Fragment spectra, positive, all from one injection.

add_spectrum(spectrum_id="S1", selected_ion_mz=403.3575, Mz=[403.3568,205.1941,385.3462,95.0856,161.0425,163.1467,181.1579,111.0804,386.3482,115.0383,193.1598,191.1781,109.1007,219.2099], RelativeIntensity=[100.0,52.3,33.6,16.2,10.4,10.3,10.1,9.3,8.7,8.5,8.0,7.4,7.3,5.7], label=["C27H47O2+ precursor","C15H25+","C27H45O+ loss of H2O","C7H11+","","","C12H21O+","C7H11O+","","","","","C8H13+","C16H27+"])
Annotation: Likely formula C27H46O2 ([M+H]+, ion C27H47O2+). It comes off at 12.6 min.

add_spectrum(spectrum_id="S2", selected_ion_mz=486.3593, Mz=[469.3307,427.3566,109.1008,451.3217,486.3603,428.3557,470.3315,425.3402,219.1365,167.1062,409.3494,137.0970,426.3473,437.3406], RelativeIntensity=[100.0,35.5,31.7,27.5,27.0,23.8,19.5,18.6,16.4,15.7,15.6,12.1,11.9,9.4], label=["C30H45O4+ loss of NH3","C29H47O2+ loss of CHNO2","C8H13+","C30H43O3+ loss of H2O + NH3","C30H48NO4+ precursor","","","C29H45O2+ loss of CH3NO2","","C10H15O2+","","C9H13O+","C29H46O2+•",""])
Annotation: Best ion formula, uncertain: C30H48NO4+. It comes off at 12.6 min.

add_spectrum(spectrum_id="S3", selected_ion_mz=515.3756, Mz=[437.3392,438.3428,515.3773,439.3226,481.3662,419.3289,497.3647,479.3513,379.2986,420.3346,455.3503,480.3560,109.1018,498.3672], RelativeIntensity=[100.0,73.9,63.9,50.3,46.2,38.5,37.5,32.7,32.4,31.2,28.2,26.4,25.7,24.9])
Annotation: Neutral losses: H2O to 497.3647. Fragments with one fitting formula: 109.1018 C8H13+. It comes off at 12.7 min.

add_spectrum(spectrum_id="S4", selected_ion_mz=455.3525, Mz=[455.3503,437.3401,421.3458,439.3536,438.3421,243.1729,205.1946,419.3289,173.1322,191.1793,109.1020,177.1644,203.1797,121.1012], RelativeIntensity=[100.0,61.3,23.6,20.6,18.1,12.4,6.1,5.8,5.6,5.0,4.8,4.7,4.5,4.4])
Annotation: Likely formula C30H46O3 ([M+H]+, ion C30H47O3+). It comes off at 12.7 min.

add_spectrum(spectrum_id="S5", selected_ion_mz=558.4362, Mz=[313.2729,285.1676,211.1328,523.3964,193.1212,267.1584,505.3882,314.2755,524.3989,239.0914,147.1150,157.1027,286.1728,175.1129], RelativeIntensity=[100.0,83.8,54.9,53.1,27.8,24.0,14.0,9.6,9.3,9.1,6.6,6.1,6.1,5.2], label=["C19H37O3+","","C12H19O3+","C31H55O6+ loss of H2O + NH3","C12H17O2+","C15H23O4+","C31H53O5+ loss of 2 H2O + NH3","","","C12H15O5+","","","",""])
Annotation: Best ion formula, uncertain: C31H60NO7+. It comes off at 12.7 min.

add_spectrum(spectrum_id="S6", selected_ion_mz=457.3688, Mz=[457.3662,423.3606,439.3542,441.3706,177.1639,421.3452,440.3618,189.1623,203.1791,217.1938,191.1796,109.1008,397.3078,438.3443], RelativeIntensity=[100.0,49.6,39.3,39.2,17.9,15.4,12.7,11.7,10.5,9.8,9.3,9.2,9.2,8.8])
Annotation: Ion formula C30H49O3+; adduct and structure open. It comes off at 12.7 min.

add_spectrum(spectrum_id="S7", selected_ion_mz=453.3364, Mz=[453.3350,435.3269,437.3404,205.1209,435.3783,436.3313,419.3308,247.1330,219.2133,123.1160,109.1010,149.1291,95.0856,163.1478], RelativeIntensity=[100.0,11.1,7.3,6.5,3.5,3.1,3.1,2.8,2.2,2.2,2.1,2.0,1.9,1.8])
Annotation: Ion formula C30H45O3+; adduct and structure open. It comes off at 12.7 min.

add_spectrum(spectrum_id="S8", selected_ion_mz=471.3493, Mz=[471.3466,453.3360,369.3147,205.1583,437.3416,454.3380,289.1785,371.3287,455.3506,370.3201,181.0856,217.1944,259.2412,247.1315], RelativeIntensity=[100.0,79.8,30.2,26.0,24.2,23.7,21.5,20.5,19.0,17.7,17.2,15.9,12.6,12.1], label=["C30H47O4+ precursor","C30H45O3+ loss of H2O","C26H41O+","C14H21O+","","","C18H25O3+","C26H43O+","","","C10H13O3+","C16H25+","C19H31+","C15H19O3+"])
Annotation: Best ion formula, uncertain: C30H47O4+. It comes off at 12.8 min.

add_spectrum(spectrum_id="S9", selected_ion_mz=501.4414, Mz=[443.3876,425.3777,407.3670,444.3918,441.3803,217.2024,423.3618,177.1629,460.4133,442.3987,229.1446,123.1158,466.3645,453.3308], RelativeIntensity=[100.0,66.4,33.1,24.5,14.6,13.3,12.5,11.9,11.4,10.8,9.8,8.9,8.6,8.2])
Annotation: Tentative formulas, best first: C32H57N2O2+ 0.64. If right, neutral C32H56N2O2, [M+H]+. Assuming C32H57N2O2+: assigned ions: 460.4133 C30H54NO2+, 443.3876 C30H51O2+, 425.3777 C30H49O+, 423.3618 C30H47O+, 407.3670 C30H47+, 177.1629 C13H21+. It comes off at 12.8 min.

add_spectrum(spectrum_id="S10", selected_ion_mz=515.4206, Mz=[457.3663,439.3557,421.3422,515.4159,437.3423,481.3652,177.1619,458.3691,189.1658,438.3493,497.3567,311.2367,498.3699,499.3779], RelativeIntensity=[100.0,59.8,42.5,31.3,29.6,23.8,18.7,17.4,15.5,14.6,14.4,13.0,11.6,10.0], label=["C30H49O3+ loss of C2H6N2","C30H47O2+ loss of C2H8N2O","C25H45N2O3+ loss of C7H10","C32H55N2O3+ precursor","C30H45O2+ loss of C2H10N2O","","","","","C30H46O2+•","","C22H31O+","",""])
Annotation: Best ion formula, uncertain: C32H55N2O3+. It comes off at 12.8 min.
Structure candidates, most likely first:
- C=C(C)C1CCC2(NC(=O)NCCO)CCC3(C)C(CCC4C5(C)CCC(O)C(C)(C)C5CCC43C)C12 as [M+H]+ (0.13)
- C=C(C)C1CCC2(C=NO)CCC3(C)C(CCC4C5(C)CCC(OC(C)=O)C(C)(C)C5CCC43C)C12 as [M+NH4]+ (0.04)
- other (0.83)

add_spectrum(spectrum_id="S11", selected_ion_mz=574.4318, Mz=[301.1637,313.2722,539.3931,314.2754,302.1665,540.3981,227.1310,267.1591,157.0910,109.0993,210.1281,193.1219,129.0536,83.0844], RelativeIntensity=[100.0,82.1,37.5,12.0,9.0,7.4,6.5,4.3,4.0,3.4,3.4,3.3,3.2,3.0], label=["C15H25O6+","C19H37O3+","C31H55O7+ loss of H2O + NH3","","","","","C15H23O4+","","","","","",""])
Annotation: Best ion formula, uncertain: C31H60NO8+. It comes off at 12.9 min.

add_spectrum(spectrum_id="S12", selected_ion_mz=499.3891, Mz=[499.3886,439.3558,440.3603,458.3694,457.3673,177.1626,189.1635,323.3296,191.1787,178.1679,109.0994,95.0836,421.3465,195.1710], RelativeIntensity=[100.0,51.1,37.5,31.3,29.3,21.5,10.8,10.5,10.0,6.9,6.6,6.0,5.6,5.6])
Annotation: Unknown. It comes off at 12.9 min.

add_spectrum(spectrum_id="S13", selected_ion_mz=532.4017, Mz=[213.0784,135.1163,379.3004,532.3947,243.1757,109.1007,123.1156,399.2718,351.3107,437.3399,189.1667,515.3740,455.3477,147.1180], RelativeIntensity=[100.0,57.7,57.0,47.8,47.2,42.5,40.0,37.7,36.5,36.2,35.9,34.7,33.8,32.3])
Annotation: Best ion formula, uncertain: C32H54NO5+. It comes off at 12.9 min.

add_spectrum(spectrum_id="S14", selected_ion_mz=427.3578, Mz=[427.3564,409.3470,177.1625,217.1953,203.1797,410.3489,191.1438,109.1018,175.1496,147.1183,191.1788,121.1012,163.1479,133.1018], RelativeIntensity=[100.0,80.4,34.9,30.3,23.7,18.9,18.0,14.7,13.1,11.2,10.8,9.9,9.9,9.8], label=["C29H47O2+ precursor","C29H45O+ loss of H2O","","C16H25+","C15H23+","","C13H19O+","C8H13+","","","C14H23+","","",""])
Annotation: Likely formula C29H46O2 ([M+H]+, ion C29H47O2+). It comes off at 12.9 min.

add_spectrum(spectrum_id="S15", selected_ion_mz=570.4380, Mz=[133.1013,161.0970,105.0693,131.0844,157.1012,143.0864,175.1111,93.0710,145.1004,159.1134,215.1469,147.1169,219.1359,201.1267], RelativeIntensity=[100.0,95.8,84.0,82.1,74.7,73.6,70.7,57.8,57.4,56.5,52.4,52.1,51.7,50.1], label=["","C11H13O+","C8H9+","","C12H13+","C11H11+","C12H15O+","","C11H13+","","","","","C14H17O+"])
Annotation: Ion formula C32H60NO7+; adduct and structure open. This scan alone may not settle the call. It comes off at 13.0 min.

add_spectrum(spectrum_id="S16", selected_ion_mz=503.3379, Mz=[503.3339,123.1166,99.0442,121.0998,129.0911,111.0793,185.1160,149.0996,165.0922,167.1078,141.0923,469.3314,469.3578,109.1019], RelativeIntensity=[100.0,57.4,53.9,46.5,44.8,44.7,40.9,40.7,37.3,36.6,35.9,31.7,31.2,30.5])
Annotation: Best ion formula, uncertain: C30H47O6+. It comes off at 13.0 min.

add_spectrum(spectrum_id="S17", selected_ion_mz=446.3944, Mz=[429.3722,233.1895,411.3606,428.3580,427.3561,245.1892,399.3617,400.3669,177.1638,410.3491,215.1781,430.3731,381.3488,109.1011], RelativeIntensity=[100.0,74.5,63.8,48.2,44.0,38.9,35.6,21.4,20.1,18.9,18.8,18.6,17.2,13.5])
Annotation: Fragments with one fitting formula: 109.1011 C8H13+. It comes off at 13.0 min.

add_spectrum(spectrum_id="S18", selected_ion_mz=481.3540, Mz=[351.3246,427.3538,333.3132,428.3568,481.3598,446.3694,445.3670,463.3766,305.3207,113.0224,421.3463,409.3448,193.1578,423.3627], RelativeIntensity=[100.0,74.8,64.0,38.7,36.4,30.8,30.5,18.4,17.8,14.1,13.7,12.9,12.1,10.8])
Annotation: Neutral losses: C6H8O6 to 305.3207. It comes off at 13.0 min.

add_spectrum(spectrum_id="S19", selected_ion_mz=488.3757, Mz=[471.3483,453.3375,488.3751,454.3416,439.3269,437.3501,325.3060,137.0939,472.3484,313.2784,455.3599,201.1635,143.1056,470.3593], RelativeIntensity=[100.0,45.1,34.3,17.7,15.9,15.3,13.2,12.6,11.8,11.2,10.7,10.7,10.1,10.1], label=["C30H47O4+ loss of NH3","C30H45O3+ loss of H2O + NH3","C30H50NO4+ precursor","","","C26H47NO4+•","","","","","","C15H21+","",""])
Annotation: Best ion formula, uncertain: C30H50NO4+. It comes off at 13.1 min.

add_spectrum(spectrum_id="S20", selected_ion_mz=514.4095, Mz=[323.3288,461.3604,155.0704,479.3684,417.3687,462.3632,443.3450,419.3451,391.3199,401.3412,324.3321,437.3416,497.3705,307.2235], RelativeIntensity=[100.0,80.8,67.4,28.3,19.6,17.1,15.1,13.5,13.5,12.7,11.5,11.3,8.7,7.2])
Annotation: Fragments with one fitting formula: 155.0704 C8H11O3+. It comes off at 13.1 min.

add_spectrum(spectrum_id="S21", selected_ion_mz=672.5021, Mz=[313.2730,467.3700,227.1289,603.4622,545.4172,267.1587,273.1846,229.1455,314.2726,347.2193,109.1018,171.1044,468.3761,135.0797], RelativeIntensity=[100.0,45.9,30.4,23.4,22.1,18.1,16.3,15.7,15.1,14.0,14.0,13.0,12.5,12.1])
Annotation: Fragments with one fitting formula: 109.1018 C8H13+. It comes off at 13.1 min.

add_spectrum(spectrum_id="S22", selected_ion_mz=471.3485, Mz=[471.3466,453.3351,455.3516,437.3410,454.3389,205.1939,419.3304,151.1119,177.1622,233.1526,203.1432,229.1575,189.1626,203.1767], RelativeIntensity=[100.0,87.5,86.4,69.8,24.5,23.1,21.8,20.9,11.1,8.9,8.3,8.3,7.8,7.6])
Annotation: Ion formula C30H47O4+; adduct and structure open. It comes off at 13.1 min.

add_spectrum(spectrum_id="S23", selected_ion_mz=656.5059, Mz=[313.2735,365.2295,273.1837,603.4602,227.1261,241.1438,291.1946,229.1432,347.2208,467.3713,167.1066,307.1881,149.0970,137.0963], RelativeIntensity=[100.0,33.1,32.9,29.5,26.0,18.2,17.6,16.9,16.7,14.2,14.1,13.7,10.4,9.8], label=["C19H37O3+","","C18H25O2+","C37H63O6+ loss of 2 H2O + NH3","","C13H21O4+","C18H27O3+","C12H21O4+","C21H31O4+","C28H51O5+","C10H15O2+","","C10H13O+","C9H13O+"])
Annotation: [M+NH4]+ of C37H66O8; a weak lead is CCCCCC(O)C=CC1C(O)CC(O)C1CC=CCC(=O)OC(CO)COC(=O)CCCCCCCCCCCCC(C)C or something close to it. It comes off at 13.2 min.

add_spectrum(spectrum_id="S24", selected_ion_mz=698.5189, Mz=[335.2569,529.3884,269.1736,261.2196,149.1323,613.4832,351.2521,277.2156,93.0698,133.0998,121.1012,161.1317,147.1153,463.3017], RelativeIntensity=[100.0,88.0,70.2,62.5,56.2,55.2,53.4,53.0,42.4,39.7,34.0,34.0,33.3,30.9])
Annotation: Fragments with one fitting formula: 93.0698 C7H9+. It comes off at 13.2 min.

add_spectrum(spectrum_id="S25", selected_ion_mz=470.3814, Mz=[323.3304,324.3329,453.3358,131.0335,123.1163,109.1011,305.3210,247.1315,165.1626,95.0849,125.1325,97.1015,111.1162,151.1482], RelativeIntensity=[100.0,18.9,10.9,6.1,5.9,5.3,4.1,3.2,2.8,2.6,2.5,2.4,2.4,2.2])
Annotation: Fragments with one fitting formula: 109.1011 C8H13+. It comes off at 13.2 min.

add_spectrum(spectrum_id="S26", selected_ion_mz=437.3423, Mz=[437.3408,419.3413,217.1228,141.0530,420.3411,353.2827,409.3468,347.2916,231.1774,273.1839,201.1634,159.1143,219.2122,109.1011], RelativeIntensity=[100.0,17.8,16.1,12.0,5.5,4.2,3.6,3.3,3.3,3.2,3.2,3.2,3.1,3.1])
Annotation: Best ion formula, uncertain: C30H45O2+. This scan alone may not settle the call. It comes off at 13.2 min.

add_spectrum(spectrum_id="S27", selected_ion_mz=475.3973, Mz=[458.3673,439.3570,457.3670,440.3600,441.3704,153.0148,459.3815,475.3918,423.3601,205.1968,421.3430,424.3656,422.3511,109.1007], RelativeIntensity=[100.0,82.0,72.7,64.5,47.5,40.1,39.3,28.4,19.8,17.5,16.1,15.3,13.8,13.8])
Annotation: Ion formula C30H52NO3+; adduct and structure open. The selected precursor is its M+1 isotope peak. It comes off at 13.2 min.

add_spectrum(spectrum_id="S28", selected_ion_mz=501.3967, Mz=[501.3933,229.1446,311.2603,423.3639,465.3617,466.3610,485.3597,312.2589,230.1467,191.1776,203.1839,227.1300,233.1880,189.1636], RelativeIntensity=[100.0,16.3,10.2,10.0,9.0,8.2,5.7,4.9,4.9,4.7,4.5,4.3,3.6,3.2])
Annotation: Best ion formula, uncertain: C32H53O4+. This scan alone may not settle the call. It comes off at 13.2 min.

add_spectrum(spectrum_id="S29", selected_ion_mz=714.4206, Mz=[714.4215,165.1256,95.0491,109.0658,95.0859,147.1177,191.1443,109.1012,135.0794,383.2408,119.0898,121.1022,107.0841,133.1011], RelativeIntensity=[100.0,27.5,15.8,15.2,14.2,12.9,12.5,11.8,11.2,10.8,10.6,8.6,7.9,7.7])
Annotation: Fragments with one fitting formula: 109.1012 C8H13+, 95.0859 C7H11+. It comes off at 13.2 min.

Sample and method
Source given for the study: eudicotyledons
Mass spectrometer: Maxis II q-TOF
Preparation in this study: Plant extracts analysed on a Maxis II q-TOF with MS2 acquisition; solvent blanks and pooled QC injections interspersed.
Dataset: Various plant parts
MassIVE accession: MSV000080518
